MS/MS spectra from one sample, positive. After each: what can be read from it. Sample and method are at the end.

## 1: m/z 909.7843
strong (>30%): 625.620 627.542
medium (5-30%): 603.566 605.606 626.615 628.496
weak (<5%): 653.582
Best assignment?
Ion formula C57H106NaO6+; adduct and structure open. This scan alone may not settle the call. tR 1728 s.

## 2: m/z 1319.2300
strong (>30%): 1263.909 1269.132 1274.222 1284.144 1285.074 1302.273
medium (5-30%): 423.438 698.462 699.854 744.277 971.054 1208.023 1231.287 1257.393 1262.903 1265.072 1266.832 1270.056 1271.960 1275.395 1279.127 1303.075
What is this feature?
Ion formula C90H160NO4+; adduct and structure open. This ion alone may not settle the call. Some main peaks are unassigned, so the spectrum may be mixed. tR 1733 s.

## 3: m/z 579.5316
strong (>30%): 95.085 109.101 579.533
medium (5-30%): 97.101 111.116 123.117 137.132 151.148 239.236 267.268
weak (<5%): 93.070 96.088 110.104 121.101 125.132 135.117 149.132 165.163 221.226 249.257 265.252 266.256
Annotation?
Best ion formula, uncertain: C37H71O4+. tR 1714 s.

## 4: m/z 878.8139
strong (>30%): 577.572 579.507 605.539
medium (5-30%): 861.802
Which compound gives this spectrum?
Ion formula C55H108NO6+; adduct and structure open. tR 1717 s.

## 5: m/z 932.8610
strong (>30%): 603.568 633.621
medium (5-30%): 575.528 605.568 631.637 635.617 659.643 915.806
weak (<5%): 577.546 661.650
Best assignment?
Best ion formula, uncertain: C59H114NO6+. tR 1744 s.

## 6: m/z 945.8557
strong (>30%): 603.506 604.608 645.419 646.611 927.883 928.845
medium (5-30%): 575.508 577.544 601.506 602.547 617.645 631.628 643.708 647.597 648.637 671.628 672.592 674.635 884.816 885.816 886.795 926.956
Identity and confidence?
Ion formula C59H113N2O6+; adduct and structure open. This ion alone may not settle the call. tR 1718 s.

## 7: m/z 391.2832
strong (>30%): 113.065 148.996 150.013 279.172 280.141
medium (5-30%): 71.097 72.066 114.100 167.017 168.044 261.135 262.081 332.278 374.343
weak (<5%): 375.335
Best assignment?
Best ion formula, uncertain: C24H39O4+. This scan alone may not settle the call. Some main peaks are unassigned, so the spectrum may be mixed. tR 1729 s.

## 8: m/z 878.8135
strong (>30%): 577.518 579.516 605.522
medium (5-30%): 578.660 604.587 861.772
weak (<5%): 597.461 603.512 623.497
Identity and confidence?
Ion formula C55H108NO6+; adduct and structure open. This scan alone may not settle the call. Some main peaks are unassigned, so the spectrum may be mixed. tR 1727 s.

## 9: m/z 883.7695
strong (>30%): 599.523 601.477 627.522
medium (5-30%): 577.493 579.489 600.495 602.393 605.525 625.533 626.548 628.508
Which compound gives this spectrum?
Ion formula C55H104NaO6+; adduct and structure open. Likely class: Glycerolipids. This scan alone may not settle the call. Estimated probability 0.97. tR 1723 s.

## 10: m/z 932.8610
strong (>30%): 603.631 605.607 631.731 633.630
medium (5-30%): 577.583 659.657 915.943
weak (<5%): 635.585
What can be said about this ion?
Best ion formula, uncertain: C59H114NO6+. tR 1735 s.

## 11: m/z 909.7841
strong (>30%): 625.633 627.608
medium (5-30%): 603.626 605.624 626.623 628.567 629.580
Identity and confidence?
Ion formula C57H106NaO6+; adduct and structure open. This scan alone may not settle the call. tR 1718 s.

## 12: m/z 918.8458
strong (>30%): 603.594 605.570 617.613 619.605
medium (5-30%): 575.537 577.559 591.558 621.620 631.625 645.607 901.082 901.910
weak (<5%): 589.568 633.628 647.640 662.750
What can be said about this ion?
Best ion formula, uncertain: C58H112NO6+. tR 1728 s.

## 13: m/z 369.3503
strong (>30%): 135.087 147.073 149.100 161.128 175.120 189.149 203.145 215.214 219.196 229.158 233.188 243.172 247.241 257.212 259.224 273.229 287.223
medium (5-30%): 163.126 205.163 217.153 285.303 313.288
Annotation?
Ion formula C27H45+; adduct and structure open. This scan alone may not settle the call. Some main peaks are unassigned, so the spectrum may be mixed. tR 1722 s.

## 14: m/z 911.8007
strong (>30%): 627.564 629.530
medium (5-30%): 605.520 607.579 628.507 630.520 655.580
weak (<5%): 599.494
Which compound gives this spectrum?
Ion formula C57H108NaO6+; adduct and structure open. This scan alone may not settle the call. tR 1746 s.

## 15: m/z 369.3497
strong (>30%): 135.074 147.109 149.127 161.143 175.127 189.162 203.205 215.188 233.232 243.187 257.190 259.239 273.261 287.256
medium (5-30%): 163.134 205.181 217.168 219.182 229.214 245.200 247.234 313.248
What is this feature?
Best ion formula, uncertain: C27H45+. This scan alone may not settle the call. Some main peaks are unassigned, so the spectrum may be mixed. tR 1739 s.

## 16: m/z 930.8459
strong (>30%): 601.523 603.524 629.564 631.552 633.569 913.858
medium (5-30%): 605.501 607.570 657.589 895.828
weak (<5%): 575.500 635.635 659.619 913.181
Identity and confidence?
Ion formula C59H112NO6+; adduct and structure open. tR 1720 s.

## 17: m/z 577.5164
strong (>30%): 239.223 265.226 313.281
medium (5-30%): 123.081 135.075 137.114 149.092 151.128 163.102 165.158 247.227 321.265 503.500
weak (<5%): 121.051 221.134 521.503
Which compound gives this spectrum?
Ion formula C37H69O4+; adduct and structure open. This scan alone may not settle the call. tR 1715 s.

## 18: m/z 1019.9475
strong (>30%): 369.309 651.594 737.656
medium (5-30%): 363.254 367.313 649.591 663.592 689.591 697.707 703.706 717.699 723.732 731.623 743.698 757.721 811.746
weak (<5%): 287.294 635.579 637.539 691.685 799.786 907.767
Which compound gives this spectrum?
Best ion formula, uncertain: C72H123O2+. This scan alone may not settle the call. Some main peaks are unassigned, so the spectrum may be mixed. tR 1735 s.

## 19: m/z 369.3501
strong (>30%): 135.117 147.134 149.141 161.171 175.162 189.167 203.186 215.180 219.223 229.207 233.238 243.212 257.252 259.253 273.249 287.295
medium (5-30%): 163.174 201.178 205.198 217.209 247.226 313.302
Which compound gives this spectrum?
Best ion formula, uncertain: C27H45+. This scan alone may not settle the call. Some main peaks are unassigned, so the spectrum may be mixed. tR 1730 s.

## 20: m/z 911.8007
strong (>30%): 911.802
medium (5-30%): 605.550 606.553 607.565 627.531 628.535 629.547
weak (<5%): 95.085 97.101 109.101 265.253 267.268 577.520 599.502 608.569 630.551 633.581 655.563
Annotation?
Likely formula C57H108O6 ([M+Na]+, ion C57H108NaO6+). Likely class: Glycerolipids. Estimated probability 0.87. tR 1746 s.

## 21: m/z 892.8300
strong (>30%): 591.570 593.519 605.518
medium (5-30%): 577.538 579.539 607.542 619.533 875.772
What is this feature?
Best ion formula, uncertain: C56H110NO6+. tR 1725 s.

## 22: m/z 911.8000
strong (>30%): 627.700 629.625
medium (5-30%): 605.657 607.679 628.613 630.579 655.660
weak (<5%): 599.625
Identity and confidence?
Ion formula C57H108NaO6+; adduct and structure open. This scan alone may not settle the call. tR 1737 s.

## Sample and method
Species: Homo sapiens
Acquired on: LTQ Velos ETD
Sample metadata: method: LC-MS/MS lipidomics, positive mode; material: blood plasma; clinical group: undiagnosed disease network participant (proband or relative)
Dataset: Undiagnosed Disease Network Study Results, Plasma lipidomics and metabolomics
